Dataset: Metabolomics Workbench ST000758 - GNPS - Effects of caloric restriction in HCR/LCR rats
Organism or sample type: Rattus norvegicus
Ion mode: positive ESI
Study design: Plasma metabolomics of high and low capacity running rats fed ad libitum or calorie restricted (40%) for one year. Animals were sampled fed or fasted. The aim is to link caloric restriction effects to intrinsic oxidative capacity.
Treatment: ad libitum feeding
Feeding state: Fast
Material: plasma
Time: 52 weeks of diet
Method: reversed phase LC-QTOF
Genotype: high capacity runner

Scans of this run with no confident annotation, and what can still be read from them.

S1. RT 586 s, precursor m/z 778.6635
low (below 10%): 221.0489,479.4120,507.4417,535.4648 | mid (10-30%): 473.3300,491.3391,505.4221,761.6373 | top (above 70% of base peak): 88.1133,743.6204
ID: Losses from the precursor: NH3 to 761.6373. Small ions: 88.1133 C5H14N+. No formula scored well. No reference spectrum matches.

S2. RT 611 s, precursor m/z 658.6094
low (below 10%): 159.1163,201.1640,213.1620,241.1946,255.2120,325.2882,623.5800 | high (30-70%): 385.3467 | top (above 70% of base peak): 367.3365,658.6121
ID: Likely formula C43H76O3 ([M+NH4]+, ion C43H80NO3+).

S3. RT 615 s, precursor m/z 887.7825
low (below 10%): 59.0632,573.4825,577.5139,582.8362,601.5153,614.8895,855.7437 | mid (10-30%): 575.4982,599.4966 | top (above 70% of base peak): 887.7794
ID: Ion formula probably C55H103N2O6+. Another ion of the same compound would help confirm this.

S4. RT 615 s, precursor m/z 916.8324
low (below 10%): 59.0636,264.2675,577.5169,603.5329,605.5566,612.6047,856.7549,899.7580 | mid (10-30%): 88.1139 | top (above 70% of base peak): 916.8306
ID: Composition C58H110NO6+; not identified further. This scan alone may not settle the call.

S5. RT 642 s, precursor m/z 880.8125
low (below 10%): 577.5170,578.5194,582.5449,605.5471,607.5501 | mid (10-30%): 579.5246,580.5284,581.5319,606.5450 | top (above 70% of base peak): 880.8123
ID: Ion formula probably C55H108NO6+. What was isolated is the M+2 isotope of that ion. (p = 0.59)

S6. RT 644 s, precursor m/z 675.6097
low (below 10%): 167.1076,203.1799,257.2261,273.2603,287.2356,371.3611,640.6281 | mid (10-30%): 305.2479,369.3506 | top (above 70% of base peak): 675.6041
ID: Ion formula probably C47H79O2+. (p = 0.68).
Candidates for C47H78O2 [M+H]+, with the chance of each: CCCCCC=CCC=CCC=CCC=CCCCC(=O)OC1CCC2(C)C(CCC3C2CCC2(C)C(C(C)CCCC(C)C)CCC32)C1: 0.30 | CCCCCC=CCC=CCC=CCC=CCCCC(=O)OCC(C)CCCC(C)C1CCC2C3CCC4CCCCC4(C)C3CCC12C: 0.16 | something else: 0.54
Peaks: 675.6041: precursor | 369.3506: C27H45+ | 305.2479: C20H33O2+ | 257.2261: C19H29+ | 203.1799: C15H23+ | 167.1076: C10H15O2+

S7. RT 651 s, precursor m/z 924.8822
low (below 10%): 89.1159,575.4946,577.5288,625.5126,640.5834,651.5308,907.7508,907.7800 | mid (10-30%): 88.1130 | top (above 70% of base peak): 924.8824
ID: Ion formula probably C58H116NO6+. What was isolated is the M+2 isotope of that ion. (p = 0.59)

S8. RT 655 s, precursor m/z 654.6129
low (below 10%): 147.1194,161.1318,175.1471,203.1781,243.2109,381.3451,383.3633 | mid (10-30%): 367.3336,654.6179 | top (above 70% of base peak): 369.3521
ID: Ion formula probably C42H81NNaO2+. Another ion of the same compound would help confirm this. (p = 0.60)

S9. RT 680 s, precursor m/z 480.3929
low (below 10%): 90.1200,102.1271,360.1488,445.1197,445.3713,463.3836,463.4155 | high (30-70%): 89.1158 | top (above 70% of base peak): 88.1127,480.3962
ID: Small ions: 102.1271 C6H16N+, 88.1127 C5H14N+. No formula scored well. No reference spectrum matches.

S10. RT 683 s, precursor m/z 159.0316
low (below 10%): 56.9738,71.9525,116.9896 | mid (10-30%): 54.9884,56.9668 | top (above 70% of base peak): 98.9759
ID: Likely inorganic or metal-containing ion. (p = 0.80)

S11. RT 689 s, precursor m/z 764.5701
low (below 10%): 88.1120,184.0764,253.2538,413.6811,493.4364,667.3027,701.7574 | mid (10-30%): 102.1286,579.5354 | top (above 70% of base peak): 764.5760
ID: Small ions: 102.1286 C6H16N+, 88.1120 C5H14N+. No formula scored well. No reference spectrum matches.

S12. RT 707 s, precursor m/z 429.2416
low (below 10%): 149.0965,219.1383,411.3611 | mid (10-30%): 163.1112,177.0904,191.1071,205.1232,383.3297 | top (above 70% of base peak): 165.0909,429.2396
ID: Candidate ion formulas, none certain: C21H37N2O5S+, score 0.10. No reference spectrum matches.

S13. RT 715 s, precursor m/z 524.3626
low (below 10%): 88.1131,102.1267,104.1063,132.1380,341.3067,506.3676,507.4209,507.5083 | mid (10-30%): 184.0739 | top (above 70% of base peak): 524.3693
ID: Small ions: 104.1063 C5H14NO+, 88.1131 C5H14N+. No formula scored well. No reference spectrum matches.

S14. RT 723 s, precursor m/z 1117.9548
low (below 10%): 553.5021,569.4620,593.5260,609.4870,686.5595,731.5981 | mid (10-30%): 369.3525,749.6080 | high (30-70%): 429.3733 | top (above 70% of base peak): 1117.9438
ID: Ion formula probably C71H130KO6+.
Peaks: 1117.9438: precursor | 749.6080: C44H86KO6+ | 429.3733: C29H49O2+ | 369.3525: C27H45+

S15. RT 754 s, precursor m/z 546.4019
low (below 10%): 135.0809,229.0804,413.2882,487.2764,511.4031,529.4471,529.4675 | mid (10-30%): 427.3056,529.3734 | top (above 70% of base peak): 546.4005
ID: Candidate ion formulas, none certain: C29H56NO8+, score 0.22. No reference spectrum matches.

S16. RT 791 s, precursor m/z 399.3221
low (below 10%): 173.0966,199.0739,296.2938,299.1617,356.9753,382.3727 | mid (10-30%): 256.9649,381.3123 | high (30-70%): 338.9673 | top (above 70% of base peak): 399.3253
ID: Losses from the precursor: H2O to 381.3123. No formula scored well. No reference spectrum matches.

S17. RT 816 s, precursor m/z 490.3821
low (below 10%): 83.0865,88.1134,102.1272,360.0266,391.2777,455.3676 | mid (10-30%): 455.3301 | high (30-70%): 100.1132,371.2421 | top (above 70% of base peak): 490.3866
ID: Small ions: 102.1272 C6H16N+, 100.1132 C6H14N+, 88.1134 C5H14N+. No formula scored well. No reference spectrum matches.

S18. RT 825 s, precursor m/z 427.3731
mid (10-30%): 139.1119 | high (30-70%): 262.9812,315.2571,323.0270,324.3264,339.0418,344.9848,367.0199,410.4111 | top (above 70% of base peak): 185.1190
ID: No formula scored well. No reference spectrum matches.

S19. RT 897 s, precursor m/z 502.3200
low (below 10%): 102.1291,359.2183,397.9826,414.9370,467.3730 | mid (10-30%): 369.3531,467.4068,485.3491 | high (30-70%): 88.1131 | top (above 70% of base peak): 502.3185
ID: Small ions: 102.1291 C6H16N+, 88.1131 C5H14N+. No formula scored well. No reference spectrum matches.

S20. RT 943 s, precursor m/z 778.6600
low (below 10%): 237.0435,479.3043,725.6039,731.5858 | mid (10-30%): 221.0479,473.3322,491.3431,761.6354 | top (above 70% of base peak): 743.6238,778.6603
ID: Losses from the precursor: NH3 to 761.6354, H2O + NH3 to 743.6238. No formula scored well. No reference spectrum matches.

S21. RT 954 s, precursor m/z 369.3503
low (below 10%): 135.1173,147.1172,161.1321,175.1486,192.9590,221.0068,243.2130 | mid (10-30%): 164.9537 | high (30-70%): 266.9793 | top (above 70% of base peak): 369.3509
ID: Ion formula probably C27H45+. The call may need more than this one scan.

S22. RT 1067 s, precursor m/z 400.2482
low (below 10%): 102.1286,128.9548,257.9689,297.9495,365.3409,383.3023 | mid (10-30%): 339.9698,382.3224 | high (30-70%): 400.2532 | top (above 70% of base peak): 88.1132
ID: Small ions: 88.1132 C5H14N+. Candidate ion formulas, none certain: C24H34NO4+, score 0.18. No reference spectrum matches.

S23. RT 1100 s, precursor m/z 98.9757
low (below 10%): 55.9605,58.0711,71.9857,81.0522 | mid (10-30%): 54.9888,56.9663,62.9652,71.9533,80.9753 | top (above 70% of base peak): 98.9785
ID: Likely inorganic or metal-containing ion. (p = 0.80)

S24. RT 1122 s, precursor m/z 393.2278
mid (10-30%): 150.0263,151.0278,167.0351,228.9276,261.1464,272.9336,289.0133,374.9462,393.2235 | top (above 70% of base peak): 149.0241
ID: Likely formula C22H32O6 ([M+H]+, ion C22H33O6+).

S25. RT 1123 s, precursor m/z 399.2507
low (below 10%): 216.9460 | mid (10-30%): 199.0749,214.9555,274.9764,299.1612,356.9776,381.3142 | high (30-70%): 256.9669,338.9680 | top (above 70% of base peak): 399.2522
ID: Ion formula probably C18H40O7P+.
